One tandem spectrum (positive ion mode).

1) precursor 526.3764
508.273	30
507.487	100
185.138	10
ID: The ion is C26H55NO7P+. What was isolated is the M+2 isotope of that ion. Observed at 9.0 min.

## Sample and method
Organism or sample type: Homo sapiens
Study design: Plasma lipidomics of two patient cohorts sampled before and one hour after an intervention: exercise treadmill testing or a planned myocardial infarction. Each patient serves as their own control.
This injection: material: plasma; method: LC-MS positive mode, Orbitrap Velos, CSH column; extract: modified Folch chloroform/methanol
Data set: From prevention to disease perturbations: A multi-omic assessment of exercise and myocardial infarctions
